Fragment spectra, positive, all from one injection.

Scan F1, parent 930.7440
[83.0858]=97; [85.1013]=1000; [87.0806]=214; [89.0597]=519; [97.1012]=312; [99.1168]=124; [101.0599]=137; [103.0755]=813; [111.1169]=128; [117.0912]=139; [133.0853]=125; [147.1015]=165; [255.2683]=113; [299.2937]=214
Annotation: Small ions: 147.1015 C7H15O3+, 117.0912 C6H13O2+, 111.1169 C8H15+, 103.0755 C5H11O2+, 101.0599 C5H9O2+, 99.1168 C7H15+, 97.1012 C7H13+, 89.0597 C4H9O2+, 87.0806 C5H11O+, 85.1013 C6H13+, 83.0858 C6H11+. Commonly read as 89.0597 (polyethylene glycol unit), though other structures fit. It comes off at 405 s.

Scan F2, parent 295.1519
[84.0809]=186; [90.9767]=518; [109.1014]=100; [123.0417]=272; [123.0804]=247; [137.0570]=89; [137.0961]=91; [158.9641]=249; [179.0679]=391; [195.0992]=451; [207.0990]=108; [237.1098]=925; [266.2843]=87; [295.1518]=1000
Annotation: Small ions: 137.0961 C9H13O+, 109.1014 C8H13+, 84.0809 C5H10N+. Commonly read as 84.0809 (lysine or pipecolate immonium), though other structures fit. It comes off at 406 s.

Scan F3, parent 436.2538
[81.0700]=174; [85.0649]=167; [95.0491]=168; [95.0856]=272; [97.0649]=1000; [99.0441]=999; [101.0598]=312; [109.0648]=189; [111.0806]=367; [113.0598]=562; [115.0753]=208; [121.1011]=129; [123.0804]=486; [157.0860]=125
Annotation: Ion C20H38NO9+, likely [M+NH4]+ of C20H34O9; structure open. (p = 0.87). It comes off at 406 s.
Annotated peaks: 81.0700 C6H9+; 85.0649 C5H9O+; 95.0491 C6H7O+; 95.0856 C7H11+; 97.0649 C6H9O+; 99.0441 C5H7O2+; 101.0598 C5H9O2+; 109.0648 C7H9O+; 111.0806 C7H11O+; 113.0598 C6H9O2+; 115.0753 C6H11O2+; 121.1011 C9H13+; 157.0860 C8H13O3+

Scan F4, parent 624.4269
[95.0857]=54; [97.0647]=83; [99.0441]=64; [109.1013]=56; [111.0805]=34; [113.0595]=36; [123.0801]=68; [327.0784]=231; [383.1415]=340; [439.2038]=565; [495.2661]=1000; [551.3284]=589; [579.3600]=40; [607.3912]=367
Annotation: Small ions: 109.1013 C8H13+, 99.0441 C5H7O2+, 97.0647 C6H9O+, 95.0857 C7H11+. It comes off at 407 s.

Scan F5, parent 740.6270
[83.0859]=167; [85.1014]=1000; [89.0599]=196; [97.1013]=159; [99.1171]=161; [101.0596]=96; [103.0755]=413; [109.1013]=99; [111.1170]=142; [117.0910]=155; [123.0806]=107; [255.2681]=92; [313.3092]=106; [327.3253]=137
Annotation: Small ions: 117.0910 C6H13O2+, 111.1170 C8H15+, 109.1013 C8H13+, 103.0755 C5H11O2+, 101.0596 C5H9O2+, 99.1171 C7H15+, 97.1013 C7H13+, 89.0599 C4H9O2+, 85.1014 C6H13+, 83.0859 C6H11+. Commonly read as 89.0599 (polyethylene glycol unit), though other structures fit. It comes off at 409 s.

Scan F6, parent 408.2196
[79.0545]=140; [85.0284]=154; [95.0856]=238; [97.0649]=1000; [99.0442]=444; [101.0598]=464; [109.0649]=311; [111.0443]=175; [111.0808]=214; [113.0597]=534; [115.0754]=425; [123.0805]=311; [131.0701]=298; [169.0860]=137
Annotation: Small ions: 131.0701 C6H11O3+, 115.0754 C6H11O2+, 113.0597 C6H9O2+, 111.0808 C7H11O+, 111.0443 C6H7O2+, 109.0649 C7H9O+, 101.0598 C5H9O2+, 99.0442 C5H7O2+, 97.0649 C6H9O+, 95.0856 C7H11+, 85.0284 C4H5O2+, 79.0545 C6H7+. Formula candidates: C22H34NO4S+ 0.39. It comes off at 411 s.

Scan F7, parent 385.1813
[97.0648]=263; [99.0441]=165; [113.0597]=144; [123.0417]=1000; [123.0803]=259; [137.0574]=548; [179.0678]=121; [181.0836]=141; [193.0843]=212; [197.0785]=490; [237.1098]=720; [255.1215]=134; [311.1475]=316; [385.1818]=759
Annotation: Tentative composition C17H30NaO8+. (p = 0.62). It comes off at 415 s.
Annotated peaks: 97.0648 C6H9O+; 99.0441 C5H7O2+; 113.0597 C6H9O2+; 123.0417 C5H8NaO2+; 137.0574 C6H10NaO2+; 179.0678 C8H12NaO3+; 181.0836 C8H14NaO3+; 193.0843 C9H14NaO3+ (loss of C8H16O5); 197.0785 C8H14NaO4+ (loss of C9H16O4); 237.1098 C11H18NaO4+ (loss of C6H12O4); 255.1215 C11H20NaO5+ (loss of C6H10O3); 311.1475 C14H24NaO6+ (loss of C3H6O2); 385.1818 C17H30NaO8+ precursor

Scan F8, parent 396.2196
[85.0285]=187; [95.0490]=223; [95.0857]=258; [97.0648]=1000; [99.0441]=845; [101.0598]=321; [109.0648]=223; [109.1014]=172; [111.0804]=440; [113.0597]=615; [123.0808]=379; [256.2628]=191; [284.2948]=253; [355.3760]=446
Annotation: Small ions: 113.0597 C6H9O2+, 111.0804 C7H11O+, 109.1014 C8H13+, 109.0648 C7H9O+, 101.0598 C5H9O2+, 99.0441 C5H7O2+, 97.0648 C6H9O+, 95.0857 C7H11+, 85.0285 C4H5O2+. Formula candidates: C21H34NO4S+ 0.32. It comes off at 416 s.

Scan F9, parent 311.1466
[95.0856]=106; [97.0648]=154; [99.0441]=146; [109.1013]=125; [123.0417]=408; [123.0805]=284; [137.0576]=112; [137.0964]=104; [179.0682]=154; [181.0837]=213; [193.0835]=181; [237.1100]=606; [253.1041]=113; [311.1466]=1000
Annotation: Ion C14H24NaO6+, likely [M+Na]+ of C14H24O6; structure open. (p = 0.84). It comes off at 417 s.
Annotated peaks: 95.0856 C7H11+; 97.0648 C6H9O+; 99.0441 C5H7O2+; 109.1013 C8H13+; 123.0417 C5H8NaO2+ (loss of C9H16O4); 137.0576 C6H10NaO2+ (loss of C8H14O4); 137.0964 C9H13O+ (loss of C5H11NaO5); 179.0682 C8H12NaO3+ (loss of C6H12O3); 181.0837 C8H14NaO3+ (loss of C6H10O3); 193.0835 C9H14NaO3+ (loss of C5H10O3); 237.1100 C11H18NaO4+ (loss of C3H6O2); 253.1041 C11H18NaO5+ (loss of C3H6O); 311.1466 C14H24NaO6+ precursor

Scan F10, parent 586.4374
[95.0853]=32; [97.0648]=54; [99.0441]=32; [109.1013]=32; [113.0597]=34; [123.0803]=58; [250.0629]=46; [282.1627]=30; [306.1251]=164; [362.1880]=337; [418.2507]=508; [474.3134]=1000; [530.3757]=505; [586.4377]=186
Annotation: Ion C36H61NO3P+, likely [M+H]+ of C36H60NO3P; structure open. Class: Benzene and substituted derivatives. (p = 0.80). It comes off at 419 s.
Structure candidates for C36H60NO3P [M+H]+, most likely first: CCCCN(CCCC)P(=O)(Oc1ccc(C(C)(C)C)cc1C(C)(C)C)Oc1ccc(C(C)(C)C)cc1C(C)(C)C (in silico), p=11%; CC(C)(C)c1cc(C(C)(C)C)c(OP(N)(=O)Oc2c(C(C)(C)C)cc(C(C)(C)C)cc2C(C)(C)C)c(C(C)(C)C)c1 (in silico), p=3%; other, p=86%
Annotated peaks: 250.0629 C12H13NO3P+; 306.1251 C16H21NO3P+; 362.1880 C20H29NO3P+; 418.2507 C24H37NO3P+ (loss of C12H24); 474.3134 C28H45NO3P+ (loss of C8H16); 530.3757 C32H53NO3P+ (loss of C4H8); 586.4377 C36H61NO3P+ precursor

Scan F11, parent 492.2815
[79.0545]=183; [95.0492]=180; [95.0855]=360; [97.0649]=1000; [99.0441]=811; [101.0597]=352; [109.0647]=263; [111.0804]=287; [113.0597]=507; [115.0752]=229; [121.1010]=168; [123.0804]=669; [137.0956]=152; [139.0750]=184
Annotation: Formula candidates: C23H42NO10+ 0.86; C24H46NO5S2+ 0.12. If right, neutral C23H38O10, [M+NH4]+. Under C23H42NO10+: peaks explained: 139.0750 C8H11O2+, 137.0956 C9H13O+, 121.1010 C9H13+, 115.0752 C6H11O2+, 113.0597 C6H9O2+, 111.0804 C7H11O+, 109.0647 C7H9O+, 101.0597 C5H9O2+, 99.0441 C5H7O2+, 97.0649 C6H9O+, 95.0855 C7H11+, 95.0492 C6H7O+, 79.0545 C6H7+. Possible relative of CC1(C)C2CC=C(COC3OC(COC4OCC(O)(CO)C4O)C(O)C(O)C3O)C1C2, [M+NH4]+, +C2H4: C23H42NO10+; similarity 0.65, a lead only. It comes off at 419 s.

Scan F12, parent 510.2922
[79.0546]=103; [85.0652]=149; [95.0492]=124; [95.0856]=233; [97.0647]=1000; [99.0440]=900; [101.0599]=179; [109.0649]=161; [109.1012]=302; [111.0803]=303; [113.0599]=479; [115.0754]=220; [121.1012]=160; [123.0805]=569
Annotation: Tentative composition C23H44NO11+. This ion alone may not settle the call. (p = 0.67). It comes off at 422 s.
Annotated peaks: 79.0546 C6H7+; 85.0652 C5H9O+; 95.0492 C6H7O+; 95.0856 C7H11+; 97.0647 C6H9O+; 99.0440 C5H7O2+; 101.0599 C5H9O2+; 109.0649 C7H9O+; 109.1012 C8H13+; 111.0803 C7H11O+; 113.0599 C6H9O2+; 115.0754 C6H11O2+; 121.1012 C9H13+

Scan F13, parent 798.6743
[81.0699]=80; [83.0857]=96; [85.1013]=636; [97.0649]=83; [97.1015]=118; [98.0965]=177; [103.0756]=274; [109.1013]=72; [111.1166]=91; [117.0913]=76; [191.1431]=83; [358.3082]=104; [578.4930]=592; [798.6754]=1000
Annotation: Small ions: 117.0913 C6H13O2+, 111.1166 C8H15+, 109.1013 C8H13+, 103.0756 C5H11O2+, 98.0965 C6H12N+, 97.1015 C7H13+, 97.0649 C6H9O+, 85.1013 C6H13+, 83.0857 C6H11+, 81.0699 C6H9+. It comes off at 422 s.

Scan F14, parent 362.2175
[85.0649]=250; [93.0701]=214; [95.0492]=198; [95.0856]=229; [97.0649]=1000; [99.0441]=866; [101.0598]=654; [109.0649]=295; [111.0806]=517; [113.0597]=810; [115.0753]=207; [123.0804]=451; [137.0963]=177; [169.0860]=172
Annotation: Ion C17H32NO7+, likely [M+NH4]+ of C17H28O7; structure open. (p = 0.84). It comes off at 422 s.
Annotated peaks: 85.0649 C5H9O+; 93.0701 C7H9+; 95.0492 C6H7O+; 95.0856 C7H11+; 97.0649 C6H9O+; 99.0441 C5H7O2+; 101.0598 C5H9O2+; 109.0649 C7H9O+; 111.0806 C7H11O+; 113.0597 C6H9O2+; 115.0753 C6H11O2+; 137.0963 C9H13O+; 169.0860 C9H13O3+ (loss of C8H19NO4)

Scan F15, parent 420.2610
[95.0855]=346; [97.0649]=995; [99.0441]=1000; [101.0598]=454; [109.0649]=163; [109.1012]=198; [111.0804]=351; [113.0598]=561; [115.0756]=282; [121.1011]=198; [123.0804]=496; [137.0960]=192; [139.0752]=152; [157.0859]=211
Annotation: Ion C20H38NO8+, likely [M+NH4]+ of C20H34O8; structure open. This ion alone may not settle the call. (p = 0.73). It comes off at 423 s.
Annotated peaks: 95.0855 C7H11+; 97.0649 C6H9O+; 99.0441 C5H7O2+; 101.0598 C5H9O2+; 109.0649 C7H9O+; 109.1012 C8H13+; 111.0804 C7H11O+; 113.0598 C6H9O2+; 115.0756 C6H11O2+; 121.1011 C9H13+; 137.0960 C9H13O+; 139.0752 C8H11O2+; 157.0859 C8H13O3+

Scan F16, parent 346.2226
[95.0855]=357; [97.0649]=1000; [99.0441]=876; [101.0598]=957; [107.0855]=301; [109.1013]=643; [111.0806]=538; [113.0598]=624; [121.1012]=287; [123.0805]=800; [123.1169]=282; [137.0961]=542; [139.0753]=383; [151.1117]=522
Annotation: Ion C17H32NO6+, likely [M+NH4]+ of C17H28O6; structure open. (p = 0.87). It comes off at 423 s.
Annotated peaks: 95.0855 C7H11+; 97.0649 C6H9O+; 99.0441 C5H7O2+; 101.0598 C5H9O2+; 107.0855 C8H11+; 109.1013 C8H13+; 111.0806 C7H11O+; 113.0598 C6H9O2+; 121.1012 C9H13+; 123.1169 C9H15+; 137.0961 C9H13O+; 139.0753 C8H11O2+; 151.1117 C10H15O+ (loss of C7H17NO5)

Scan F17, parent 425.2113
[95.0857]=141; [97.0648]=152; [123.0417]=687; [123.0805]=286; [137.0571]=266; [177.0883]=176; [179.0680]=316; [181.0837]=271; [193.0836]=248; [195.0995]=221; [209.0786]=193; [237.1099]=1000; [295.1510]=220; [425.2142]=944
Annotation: Small ions: 97.0648 C6H9O+, 95.0857 C7H11+. It comes off at 423 s.

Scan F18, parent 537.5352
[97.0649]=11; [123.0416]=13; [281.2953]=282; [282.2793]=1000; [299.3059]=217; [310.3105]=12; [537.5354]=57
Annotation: Likely N-[2-(hexadecanoylamino)ethyl]hexadecanamide, CCCCCCCCCCCCCCCC(=O)NCCNC(=O)CCCCCCCCCCCCCCC or a close isomer (C34H68N2O2, [M+H]+). Class: Fatty Acyls. (p = 0.73). It comes off at 424 s.
Structure candidates for C34H68N2O2 [M+H]+, most likely first: N-[2-(hexadecanoylamino)ethyl]hexadecanamide, CCCCCCCCCCCCCCCC(=O)NCCNC(=O)CCCCCCCCCCCCCCC, p=73%; 2-hexyl-N-[2-(2-hexyldecanoylamino)ethyl]decanamide, CCCCCCCCC(CCCCCC)C(=O)NCCNC(=O)C(CCCCCC)CCCCCCCC, p=4%; other, p=23%
Annotated peaks: 281.2953 C18H37N2+; 282.2793 C18H36NO+; 299.3059 C18H39N2O+; 537.5354 C34H69N2O2+ precursor

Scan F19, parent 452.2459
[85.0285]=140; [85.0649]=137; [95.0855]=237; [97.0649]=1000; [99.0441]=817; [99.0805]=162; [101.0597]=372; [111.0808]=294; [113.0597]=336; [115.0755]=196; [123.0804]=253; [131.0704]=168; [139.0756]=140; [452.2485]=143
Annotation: Small ions: 131.0704 C6H11O3+, 115.0755 C6H11O2+, 113.0597 C6H9O2+, 111.0808 C7H11O+, 101.0597 C5H9O2+, 99.0805 C6H11O+, 99.0441 C5H7O2+, 97.0649 C6H9O+, 95.0855 C7H11+, 85.0649 C5H9O+, 85.0285 C4H5O2+. Formula candidates: C24H38NO5S+ 0.43. It comes off at 425 s.

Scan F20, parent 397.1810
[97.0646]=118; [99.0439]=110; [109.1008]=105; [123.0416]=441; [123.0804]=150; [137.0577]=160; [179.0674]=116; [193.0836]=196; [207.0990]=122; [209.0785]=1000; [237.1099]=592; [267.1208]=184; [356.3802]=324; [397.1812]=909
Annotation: Small ions: 109.1008 C8H13+, 99.0439 C5H7O2+. It comes off at 425 s.

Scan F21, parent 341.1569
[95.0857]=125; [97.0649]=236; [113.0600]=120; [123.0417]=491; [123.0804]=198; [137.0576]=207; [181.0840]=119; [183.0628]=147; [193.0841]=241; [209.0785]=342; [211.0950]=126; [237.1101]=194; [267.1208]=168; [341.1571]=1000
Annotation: Ion C15H26NaO7+, likely [M+Na]+ of C15H26O7; structure open. (p = 0.77). It comes off at 426 s.
Annotated peaks: 95.0857 C7H11+; 97.0649 C6H9O+; 113.0600 C6H9O2+; 123.0417 C5H8NaO2+; 137.0576 C6H10NaO2+; 181.0840 C8H14NaO3+ (loss of C7H12O4); 183.0628 C7H12NaO4+ (loss of C8H14O3); 193.0841 C9H14NaO3+ (loss of C6H12O4); 209.0785 C9H14NaO4+ (loss of C6H12O3); 211.0950 C9H16NaO4+ (loss of C6H10O3); 237.1101 C11H18NaO4+ (loss of C4H8O3); 267.1208 C12H20NaO5+ (loss of C3H6O2); 341.1571 C15H26NaO7+ precursor

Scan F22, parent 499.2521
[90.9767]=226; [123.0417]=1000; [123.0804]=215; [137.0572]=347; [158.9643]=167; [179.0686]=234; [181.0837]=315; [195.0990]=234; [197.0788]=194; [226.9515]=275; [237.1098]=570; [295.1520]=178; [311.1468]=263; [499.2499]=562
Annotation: Tentative composition C23H40NaO10+. (p = 0.75). It comes off at 426 s.
Annotated peaks: 123.0417 C5H8NaO2+; 137.0572 C6H10NaO2+; 179.0686 C8H12NaO3+; 181.0837 C8H14NaO3+; 195.0990 C9H16NaO3+; 197.0788 C8H14NaO4+; 237.1098 C11H18NaO4+; 295.1520 C14H24NaO5+; 311.1468 C14H24NaO6+ (loss of C9H16O4); 499.2499 C23H40NaO10+ precursor

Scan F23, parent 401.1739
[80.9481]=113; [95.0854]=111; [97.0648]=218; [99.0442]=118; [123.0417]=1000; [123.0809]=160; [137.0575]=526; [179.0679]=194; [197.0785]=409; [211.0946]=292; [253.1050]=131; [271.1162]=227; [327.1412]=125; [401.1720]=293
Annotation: Small ions: 99.0442 C5H7O2+, 97.0648 C6H9O+, 95.0854 C7H11+. It comes off at 426 s.

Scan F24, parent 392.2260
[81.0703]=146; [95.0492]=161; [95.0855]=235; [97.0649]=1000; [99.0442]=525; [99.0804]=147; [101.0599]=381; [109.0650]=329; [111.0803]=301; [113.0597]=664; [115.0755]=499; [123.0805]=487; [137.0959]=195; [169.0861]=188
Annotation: Tentative composition C18H34NO8+. (p = 0.64). It comes off at 427 s.
Annotated peaks: 81.0703 C6H9+; 95.0492 C6H7O+; 95.0855 C7H11+; 97.0649 C6H9O+; 99.0442 C5H7O2+; 99.0804 C6H11O+; 101.0599 C5H9O2+; 109.0650 C7H9O+; 111.0803 C7H11O+; 113.0597 C6H9O2+; 115.0755 C6H11O2+; 137.0959 C9H13O+; 169.0861 C9H13O3+

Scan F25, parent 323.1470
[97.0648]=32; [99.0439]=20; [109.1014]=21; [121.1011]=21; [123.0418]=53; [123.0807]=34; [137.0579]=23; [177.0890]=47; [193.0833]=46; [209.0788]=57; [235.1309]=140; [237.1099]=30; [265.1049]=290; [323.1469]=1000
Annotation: Ion C15H24NaO6+, likely [M+Na]+ of C15H24O6; structure open. (p = 0.87). It comes off at 427 s.
Annotated peaks: 97.0648 C6H9O+; 99.0439 C5H7O2+; 109.1014 C8H13+; 121.1011 C9H13+; 123.0418 C5H8NaO2+; 137.0579 C6H10NaO2+ (loss of C9H14O4); 177.0890 C9H14NaO2+ (loss of C6H10O4); 193.0833 C9H14NaO3+ (loss of C6H10O3); 209.0788 C9H14NaO4+ (loss of C6H10O2); 235.1309 C12H20NaO3+ (loss of C3H4O3); 237.1099 C11H18NaO4+ (loss of C4H6O2); 265.1049 C12H18NaO5+ (loss of C3H6O); 323.1469 C15H24NaO6+ precursor

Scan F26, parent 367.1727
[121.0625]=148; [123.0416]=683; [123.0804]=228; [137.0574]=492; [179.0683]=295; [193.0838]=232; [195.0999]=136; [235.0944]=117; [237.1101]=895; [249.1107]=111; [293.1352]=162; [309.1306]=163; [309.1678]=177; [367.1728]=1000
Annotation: Ion C17H28NaO7+, likely [M+Na]+ of C17H28O7; structure open. (p = 0.83). It comes off at 428 s.
Annotated peaks: 121.0625 C6H10NaO+; 123.0416 C5H8NaO2+; 137.0574 C6H10NaO2+; 179.0683 C8H12NaO3+ (loss of C9H16O4); 193.0838 C9H14NaO3+ (loss of C8H14O4); 195.0999 C9H16NaO3+ (loss of C8H12O4); 235.0944 C11H16NaO4+ (loss of C6H12O3); 237.1101 C11H18NaO4+ (loss of C6H10O3); 249.1107 C12H18NaO4+ (loss of C5H10O3); 293.1352 C14H22NaO5+ (loss of C3H6O2); 309.1306 C14H22NaO6+ (loss of C3H6O); 309.1678 C15H26NaO5+ (loss of C2H2O2); 367.1728 C17H28NaO7+ precursor

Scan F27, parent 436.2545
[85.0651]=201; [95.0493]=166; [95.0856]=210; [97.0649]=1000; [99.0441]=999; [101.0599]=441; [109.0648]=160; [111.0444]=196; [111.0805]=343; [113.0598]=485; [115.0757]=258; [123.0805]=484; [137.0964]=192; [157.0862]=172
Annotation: Ion C20H38NO9+, likely [M+NH4]+ of C20H34O9; structure open. (p = 0.87). It comes off at 428 s.
Annotated peaks: 85.0651 C5H9O+; 95.0493 C6H7O+; 95.0856 C7H11+; 97.0649 C6H9O+; 99.0441 C5H7O2+; 101.0599 C5H9O2+; 109.0648 C7H9O+; 111.0444 C6H7O2+; 111.0805 C7H11O+; 113.0598 C6H9O2+; 115.0757 C6H11O2+; 137.0964 C9H13O+; 157.0862 C8H13O3+

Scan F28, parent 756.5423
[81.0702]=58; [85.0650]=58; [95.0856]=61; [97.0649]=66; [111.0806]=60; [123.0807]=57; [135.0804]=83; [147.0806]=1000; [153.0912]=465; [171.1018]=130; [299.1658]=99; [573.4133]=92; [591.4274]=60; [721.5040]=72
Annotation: Ion C45H74NO8+, likely [M+NH4]+ of C45H70O8; structure open. (p = 0.84). It comes off at 428 s.
Annotated peaks: 81.0702 C6H9+; 85.0650 C5H9O+; 95.0856 C7H11+; 97.0649 C6H9O+; 111.0806 C7H11O+; 135.0804 C9H11O+; 147.0806 C10H11O+; 153.0912 C9H13O2+; 171.1018 C9H15O3+; 573.4133 C35H57O6+ (loss of C10H17NO2); 591.4274 C35H59O7+ (loss of C10H15NO); 721.5040 C45H69O7+ (loss of H2O + NH3)

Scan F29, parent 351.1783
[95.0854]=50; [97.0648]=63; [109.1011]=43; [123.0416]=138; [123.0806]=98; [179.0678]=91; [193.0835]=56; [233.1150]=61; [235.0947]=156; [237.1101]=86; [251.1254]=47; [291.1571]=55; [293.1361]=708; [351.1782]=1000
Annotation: Ion C17H28NaO6+, likely [M+Na]+ of C17H28O6; structure open. (p = 0.84). It comes off at 430 s.
Annotated peaks: 95.0854 C7H11+; 97.0648 C6H9O+; 109.1011 C8H13+; 123.0416 C5H8NaO2+; 179.0678 C8H12NaO3+ (loss of C9H16O3); 193.0835 C9H14NaO3+ (loss of C8H14O3); 233.1150 C12H18NaO3+ (loss of C5H10O3); 235.0947 C11H16NaO4+ (loss of C6H12O2); 237.1101 C11H18NaO4+ (loss of C6H10O2); 251.1254 C12H20NaO4+ (loss of C5H8O2); 291.1571 C15H24NaO4+ (loss of C2H4O2); 293.1361 C14H22NaO5+ (loss of C3H6O); 351.1782 C17H28NaO6+ precursor

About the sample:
Source: Marinobacter
MS platform: Q Exactive
Preparation in this study: C18 reversed-phase UHPLC on a Thermo Q Exactive, positive polarity data-dependent MS/MS.
Treatment: iron 3 mM
Data set: Bacterial inhibitory zone exp 20190118
